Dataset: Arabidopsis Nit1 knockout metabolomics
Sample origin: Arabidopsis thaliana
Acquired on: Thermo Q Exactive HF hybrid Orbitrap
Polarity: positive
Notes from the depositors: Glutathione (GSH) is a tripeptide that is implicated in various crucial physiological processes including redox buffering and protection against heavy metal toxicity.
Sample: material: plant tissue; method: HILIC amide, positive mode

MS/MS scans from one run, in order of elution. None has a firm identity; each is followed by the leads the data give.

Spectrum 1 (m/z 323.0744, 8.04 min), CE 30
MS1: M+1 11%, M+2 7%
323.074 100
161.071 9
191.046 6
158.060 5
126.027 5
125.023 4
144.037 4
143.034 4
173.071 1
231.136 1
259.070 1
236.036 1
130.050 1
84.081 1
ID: Composition C10H20KO9+; not identified further. Another ion of the same compound would help confirm this.

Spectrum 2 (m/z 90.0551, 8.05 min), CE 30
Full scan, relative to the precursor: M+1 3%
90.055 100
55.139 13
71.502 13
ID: Best ion formula, uncertain: C3H8NO2+. A better scan would help confirm this.

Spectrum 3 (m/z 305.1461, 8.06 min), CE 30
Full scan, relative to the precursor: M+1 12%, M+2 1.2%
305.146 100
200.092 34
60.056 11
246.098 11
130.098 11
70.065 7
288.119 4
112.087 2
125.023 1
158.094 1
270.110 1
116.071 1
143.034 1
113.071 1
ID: [M+H]+ of C11H20N4O6; best candidate, uncertain: Nopaline, N=C(N)NCCCC(NC(CCC(=O)O)C(=O)O)C(=O)O. Estimated probability 0.62.
Candidates for C11H20N4O6 [M+H]+, with the chance of each: Nopaline, N=C(N)NCCCC(NC(CCC(=O)O)C(=O)O)C(=O)O, p=62% | NNC=NCCCC(NC(CCC(=O)O)C(=O)O)C(=O)O, p=4% | other, p=34%
Peak assignments: 305.146 = C11H21N4O6+ (precursor) | 288.119 = C11H18N3O6+ | 246.098 = C10H16NO6+ | 200.092 = C9H14NO4+ | 130.098 = C5H12N3O+ | 125.023 = C6H5O3+ | 112.087 = C5H10N3+ | 70.065 = C4H8N+

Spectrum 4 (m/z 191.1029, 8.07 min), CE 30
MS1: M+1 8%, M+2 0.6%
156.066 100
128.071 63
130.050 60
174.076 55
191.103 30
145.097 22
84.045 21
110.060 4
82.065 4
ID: [M+H]+ of C7H14N2O4; best candidate, uncertain: 5-amino-2-(2-hydroxyethylamino)-5-oxopentanoic acid, NC(=O)CCC(NCCO)C(=O)O. Class: Carboxylic acids and derivatives. Estimated probability 0.56.
Candidates for C7H14N2O4 [M+H]+, with the chance of each: 5-amino-2-(2-hydroxyethylamino)-5-oxopentanoic acid, NC(=O)CCC(NCCO)C(=O)O, p=56% | other, p=44%
Peak assignments: 191.103 = C7H15N2O4+ (precursor) | 174.076 = C7H12NO4+ | 156.066 = C7H10NO3+ | 145.097 = C6H13N2O2+ | 130.050 = C5H8NO3+ | 128.071 = C6H10NO2+ | 84.045 = C4H6NO+

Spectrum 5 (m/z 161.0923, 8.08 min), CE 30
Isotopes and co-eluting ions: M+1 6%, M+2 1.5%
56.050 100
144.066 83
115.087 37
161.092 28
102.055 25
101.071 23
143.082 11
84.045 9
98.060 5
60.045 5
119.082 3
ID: [M+H]+ of C6H12N2O3; best candidate, uncertain: 4-Acetamido-2-aminobutanoic acid, CC(=O)NCCC(N)C(=O)O. Estimated probability 0.64.
Candidates for C6H12N2O3 [M+H]+, with the chance of each: 4-Acetamido-2-aminobutanoic acid, CC(=O)NCCC(N)C(=O)O, p=64% | 2-acetamido-4-aminobutanoic acid, CC(=O)NC(CCN)C(=O)O, p=8% | other, p=28%
Peak assignments: 161.092 = C6H13N2O3+ (precursor) | 144.066 = C6H10NO3+ | 143.082 = C6H11N2O2+ | 115.087 = C5H11N2O+ | 102.055 = C4H8NO2+ | 101.071 = C4H9N2O+ | 98.060 = C5H8NO+ | 84.045 = C4H6NO+ | 60.045 = C2H6NO+ | 56.050 = C3H6N+

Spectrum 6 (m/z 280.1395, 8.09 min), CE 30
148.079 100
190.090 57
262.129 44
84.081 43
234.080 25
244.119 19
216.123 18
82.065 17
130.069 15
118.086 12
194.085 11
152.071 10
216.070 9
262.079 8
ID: C11H22NO7+; most likely C11H21NO7 as [M+H]+. No structure assigned. Much of the strong signal is not assigned to this ion. The spectrum may be mixed.

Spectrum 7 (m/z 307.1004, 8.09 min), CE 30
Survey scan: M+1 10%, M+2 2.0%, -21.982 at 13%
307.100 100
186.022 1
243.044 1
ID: Composition C10H20NaO9+; not identified further. Another ion of the same compound would help confirm this.

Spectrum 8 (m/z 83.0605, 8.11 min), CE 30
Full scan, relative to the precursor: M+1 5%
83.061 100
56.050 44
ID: C4H7N2+; most likely C4H6N2 as [M+H]+. No structure assigned. Estimated probability 0.88.
Candidates for C4H6N2 [M+H]+, with the chance of each: Fomepizole, Cc1cn[nH]c1, p=18% | other, p=82%
Peak assignments: 83.061 = C4H7N2+ (precursor) | 56.050 = C3H6N+

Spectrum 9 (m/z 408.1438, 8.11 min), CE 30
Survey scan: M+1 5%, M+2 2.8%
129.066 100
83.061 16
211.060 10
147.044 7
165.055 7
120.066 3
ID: Ranked ion formulas (unconfirmed): C15H26N3O8S+ 0.85. Top candidate: [M+H]+ of C15H25N3O8S. Under C15H26N3O8S+: peaks explained: 211.060 C10H11O5+, 165.055 C9H9O3+, 147.044 C9H7O2+, 129.066 C5H9N2O2+, 83.061 C4H7N2+.

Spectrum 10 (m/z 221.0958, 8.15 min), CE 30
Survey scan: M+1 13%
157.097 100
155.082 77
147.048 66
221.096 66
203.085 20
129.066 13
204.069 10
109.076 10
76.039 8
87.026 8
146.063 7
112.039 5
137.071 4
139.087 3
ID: C8H17N2O3S+; most likely C8H16N2O3S as [M+H]+. No structure assigned. Estimated probability 0.87.
Peak assignments: 221.096 = C8H17N2O3S+ (precursor) | 204.069 = C8H14NO3S+ | 203.085 = C8H15N2O2S+ | 157.097 = C7H13N2O2+ | 155.082 = C7H11N2O2+ | 147.048 = C6H11O2S+ | 146.063 = C6H12NOS+ | 137.071 = C7H9N2O+ | 129.066 = C5H9N2O2+ | 112.039 = C5H6NO2+ | 109.076 = C6H9N2+ | 87.026 = C4H7S+ | 76.039 = C2H6NO2+

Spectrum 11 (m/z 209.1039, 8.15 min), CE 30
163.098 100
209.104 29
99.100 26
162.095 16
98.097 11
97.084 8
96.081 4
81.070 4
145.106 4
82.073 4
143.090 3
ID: Composition C8H18NO3S+; not identified further. What was isolated is the M+1 isotope of that ion.

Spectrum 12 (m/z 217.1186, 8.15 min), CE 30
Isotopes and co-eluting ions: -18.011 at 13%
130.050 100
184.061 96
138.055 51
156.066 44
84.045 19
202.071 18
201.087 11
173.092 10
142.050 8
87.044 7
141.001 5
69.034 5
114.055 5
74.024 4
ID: C9H17N2O4+; most likely C9H16N2O4 as [M+H]+. No structure assigned. Estimated probability 0.85.
Peak assignments: 201.087 = C8H13N2O4+ | 173.092 = C7H13N2O3+ | 156.066 = C7H10NO3+ | 142.050 = C6H8NO3+ | 138.055 = C7H8NO2+ | 130.050 = C5H8NO3+ | 114.055 = C5H8NO2+ | 87.044 = C4H7O2+ | 84.045 = C4H6NO+ | 69.034 = C4H5O+

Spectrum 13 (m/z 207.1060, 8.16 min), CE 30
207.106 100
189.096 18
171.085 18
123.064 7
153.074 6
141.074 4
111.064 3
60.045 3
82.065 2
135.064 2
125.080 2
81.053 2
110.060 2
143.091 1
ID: Composition C8H16NO5+; not identified further. What was isolated is the M+1 isotope of that ion.

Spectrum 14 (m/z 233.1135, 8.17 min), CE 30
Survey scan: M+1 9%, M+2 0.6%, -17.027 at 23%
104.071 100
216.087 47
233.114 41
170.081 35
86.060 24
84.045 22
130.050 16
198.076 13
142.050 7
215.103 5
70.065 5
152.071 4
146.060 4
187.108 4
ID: [M+H]+ of C9H16N2O5; best candidate, uncertain: CC(CNC(=O)CCC(N)C(=O)O)C(=O)O. Estimated probability 0.55.
Candidates for C9H16N2O5 [M+H]+, with the chance of each: CC(CNC(=O)CCC(N)C(=O)O)C(=O)O, p=55% | gamma-Glutamyl-GABA, NC(CCC(=O)NCCCC(=O)O)C(=O)O, p=14% | other, p=31%
Peak assignments: 233.114 = C9H17N2O5+ (precursor) | 216.087 = C9H14NO5+ | 215.103 = C9H15N2O4+ | 198.076 = C9H12NO4+ | 170.081 = C8H12NO3+ | 152.071 = C8H10NO2+ | 142.050 = C6H8NO3+ | 130.050 = C5H8NO3+ | 104.071 = C4H10NO2+ | 86.060 = C4H8NO+ | 84.045 = C4H6NO+ | 70.065 = C4H8N+

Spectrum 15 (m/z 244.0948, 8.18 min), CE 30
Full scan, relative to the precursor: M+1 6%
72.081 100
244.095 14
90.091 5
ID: [M+H]+ of C7H18NO6P; best candidate, uncertain: CN(C)CCOP(=O)(O)OCC(O)CO. Estimated probability 0.53.
Candidates for C7H18NO6P [M+H]+, with the chance of each: CN(C)CCOP(=O)(O)OCC(O)CO, p=53% | other, p=47%
Peak assignments: 244.095 = C7H19NO6P+ (precursor) | 90.091 = C4H12NO+ | 72.081 = C4H10N+

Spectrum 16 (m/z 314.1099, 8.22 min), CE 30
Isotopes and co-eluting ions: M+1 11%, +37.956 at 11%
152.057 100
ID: Composition C11H16N5O6+; not identified further. A better scan would help confirm this. Estimated probability 0.92.
Peak assignments: 152.057 = C5H6N5O+

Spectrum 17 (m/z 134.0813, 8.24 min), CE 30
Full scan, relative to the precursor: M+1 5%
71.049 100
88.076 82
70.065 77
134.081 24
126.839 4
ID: [M+H]+ of C5H11NO3, probably NC(CCCO)C(=O)O. Class: Carboxylic acids and derivatives. Estimated probability 0.74.
Candidates for C5H11NO3 [M+H]+, with the chance of each: NC(CCCO)C(=O)O, p=74% | other, p=26%
Peak assignments: 134.081 = C5H12NO3+ (precursor) | 88.076 = C4H10NO+ | 71.049 = C4H7O+ | 70.065 = C4H8N+

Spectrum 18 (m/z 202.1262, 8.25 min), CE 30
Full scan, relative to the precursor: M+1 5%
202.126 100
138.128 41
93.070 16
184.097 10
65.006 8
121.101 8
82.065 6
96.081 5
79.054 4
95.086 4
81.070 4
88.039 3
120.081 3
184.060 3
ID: [M+H]+ of C10H19NOS, probably 9-methanesulfinylnonanenitrile, C[S+]([O-])CCCCCCCCC#N. Class: Sulfoxides. Estimated probability 0.76.
Candidates for C10H19NOS [M+H]+, with the chance of each: 9-methanesulfinylnonanenitrile, C[S+]([O-])CCCCCCCCC#N, p=76% | other, p=24%
Peak assignments: 202.126 = C10H20NOS+ (precursor) | 138.128 = C9H16N+ from *CCCCCCCCC#N | 121.101 = C9H13+ | 120.081 = C8H10N+ | 96.081 = C6H10N+ from *CCCCCC#N | 95.086 = C7H11+ | 93.070 = C7H9+ | 82.065 = C5H8N+ from *CCCCC#N | 81.070 = C6H9+ | 79.054 = C6H7+ | 65.006 = CH5OS+

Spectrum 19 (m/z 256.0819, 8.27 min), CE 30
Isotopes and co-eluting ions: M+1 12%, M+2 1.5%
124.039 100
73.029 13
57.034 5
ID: [M]+ of C11H14NO6, probably ribosylnicotinic acid, O=C([O-])c1ccc[n+](C2OC(CO)C(O)C2O)c1. Class: Organooxygen compounds. Estimated probability 0.82.
Candidates for C11H13NO6 [M]+, with the chance of each: ribosylnicotinic acid, O=C([O-])c1ccc[n+](C2OC(CO)C(O)C2O)c1, p=82% | other, p=18%
Peak assignments: 124.039 = C6H6NO2+ from *[n+]1cccc(C(=O)[O-])c1 | 73.029 = C3H5O2+ | 57.034 = C3H5O+

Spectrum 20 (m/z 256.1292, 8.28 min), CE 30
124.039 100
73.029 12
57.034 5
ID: Composition C11H18N3O4+; not identified further. A better scan would help confirm this. Estimated probability 0.94. The spectrum may be mixed.
Peak assignments: 124.039 = C6H6NO2+ | 73.029 = C3H5O2+ | 57.034 = C3H5O+

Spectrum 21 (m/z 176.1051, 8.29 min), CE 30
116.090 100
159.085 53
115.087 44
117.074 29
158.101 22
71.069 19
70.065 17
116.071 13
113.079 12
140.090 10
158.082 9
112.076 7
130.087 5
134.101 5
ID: By mass alone: 130.087 C6H12NO2+, 116.071 C5H10NO2+, 115.087 C5H11N2O+, 112.076 C6H10NO+, 70.065 C4H8N+. Commonly read as 70.065 (proline immonium), though other structures fit. The spectrum may be mixed.

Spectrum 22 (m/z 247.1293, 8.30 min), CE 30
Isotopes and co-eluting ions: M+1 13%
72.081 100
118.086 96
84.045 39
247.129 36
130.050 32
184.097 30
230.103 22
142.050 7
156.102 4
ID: [M+H]+ of C10H18N2O5, probably gamma-glutamylvaline, CC(C)C(NC(=O)CCC(N)C(=O)O)C(=O)O. Estimated probability 0.71.
Candidates for C10H18N2O5 [M+H]+, with the chance of each: gamma-glutamylvaline, CC(C)C(NC(=O)CCC(N)C(=O)O)C(=O)O, p=71% | 2-amino-5-[[(1S)-1-carboxybutyl]amino]-5-oxopentanoic acid, CCCC(NC(=O)CCC(N)C(=O)O)C(=O)O, p=4% | other, p=25%
Peak assignments: 247.129 = C10H19N2O5+ (precursor) | 230.103 = C10H16NO5+ | 184.097 = C9H14NO3+ | 156.102 = C8H14NO2+ | 142.050 = C6H8NO3+ | 130.050 = C5H8NO3+ from *C(=O)CCC(N)C(=O)O | 118.086 = C5H12NO2+ from *NC(C(=O)O)C(C)C | 84.045 = C4H6NO+ | 72.081 = C4H10N+ valine immonium

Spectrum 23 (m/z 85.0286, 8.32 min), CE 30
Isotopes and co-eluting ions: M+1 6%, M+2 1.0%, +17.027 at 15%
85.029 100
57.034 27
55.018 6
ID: C4H5O2+; most likely C4H4O2 as [M+H]+. No structure assigned. Estimated probability 0.86.
Candidates for C4H6O3 [M+H-H2O]+, with the chance of each: T-HCA, O=C(O)C=CCO, p=11% | other, p=89%
Peak assignments: 85.029 = C4H5O2+ (precursor) | 57.034 = C3H5O+ | 55.018 = C3H3O+

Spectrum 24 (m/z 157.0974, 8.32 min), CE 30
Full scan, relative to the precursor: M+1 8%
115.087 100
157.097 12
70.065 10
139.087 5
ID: C7H13N2O2+; most likely C7H12N2O2 as [M+H]+. No structure assigned. Estimated probability 0.84.
Candidates for C7H12N2O2 [M+H]+, with the chance of each: CC(=O)NC1CCCNC1=O, p=33% | other, p=67%
Peak assignments: 157.097 = C7H13N2O2+ (precursor) | 139.087 = C7H11N2O+ | 115.087 = C5H11N2O+ | 70.065 = C4H8N+

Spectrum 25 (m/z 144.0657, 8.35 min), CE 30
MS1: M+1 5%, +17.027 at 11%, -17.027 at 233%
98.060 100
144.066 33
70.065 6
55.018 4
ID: C6H10NO3+; most likely C6H9NO3 as [M+H]+. No structure assigned. Estimated probability 0.86.
Candidates for C6H9NO3 [M+H]+, with the chance of each: O=C1CCCC(C(=O)O)N1, p=7% | [(2R)-1-methyl-5-oxopyrrolidin-2-yl] formate, CN1C(=O)CCC1OC=O, p=4% | 2-methyl-3-oxopyrrolidine-2-carboxylic acid, CC1(C(=O)O)NCCC1=O, p=3% | other, p=86%
Peak assignments: 144.066 = C6H10NO3+ (precursor) | 98.060 = C5H8NO+ | 70.065 = C4H8N+ | 55.018 = C3H3O+

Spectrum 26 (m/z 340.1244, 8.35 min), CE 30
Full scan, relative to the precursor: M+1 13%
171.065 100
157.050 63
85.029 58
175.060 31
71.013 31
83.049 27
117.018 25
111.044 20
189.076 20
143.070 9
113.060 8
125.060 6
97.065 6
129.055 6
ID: C12H22NO10+; most likely C12H18O10 as [M+NH4]+. No structure assigned. Estimated probability 0.76.
Candidates for C12H18O10 [M+NH4]+, with the chance of each: Lepidimoic acid, CC1OC(O)C(OC2OC(C(=O)O)=CC(O)C2O)C(O)C1O, p=17% | CC(O)C(O)C(O)C(C=O)OC1OC(C(=O)O)=CC(O)C1O, p=3% | other, p=80%
Peak assignments: 189.076 = C8H13O5+ | 175.060 = C7H11O5+ | 171.065 = C8H11O4+ | 157.050 = C7H9O4+ | 143.070 = C7H11O3+ | 129.055 = C6H9O3+ | 125.060 = C7H9O2+ | 117.018 = C4H5O4+ | 113.060 = C6H9O2+ | 111.044 = C6H7O2+ | 97.065 = C6H9O+ | 85.029 = C4H5O2+ | 83.049 = C5H7O+ | 71.013 = C3H3O2+

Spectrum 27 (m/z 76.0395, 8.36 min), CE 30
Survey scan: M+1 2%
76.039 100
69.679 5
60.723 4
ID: Best ion formula, uncertain: C2H6NO2+. A better scan would help confirm this.

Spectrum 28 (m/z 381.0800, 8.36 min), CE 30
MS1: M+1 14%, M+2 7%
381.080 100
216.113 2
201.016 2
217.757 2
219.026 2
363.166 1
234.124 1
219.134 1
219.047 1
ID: Best ion formula, uncertain: C15H18NaO10+. A better scan would help confirm this. Estimated probability 0.90.
Peak assignments: 381.080 = C15H18NaO10+ (precursor) | 219.047 = C6H12NaO7+ | 219.026 = C9H8NaO5+ | 201.016 = C9H6NaO4+

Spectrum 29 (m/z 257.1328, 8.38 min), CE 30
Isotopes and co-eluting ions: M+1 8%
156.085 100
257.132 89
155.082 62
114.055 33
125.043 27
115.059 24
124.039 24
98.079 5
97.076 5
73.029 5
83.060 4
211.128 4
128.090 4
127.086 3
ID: Composition C11H18N3O4+; not identified further. What was isolated is the M+1 isotope of that ion. Estimated probability 0.94.
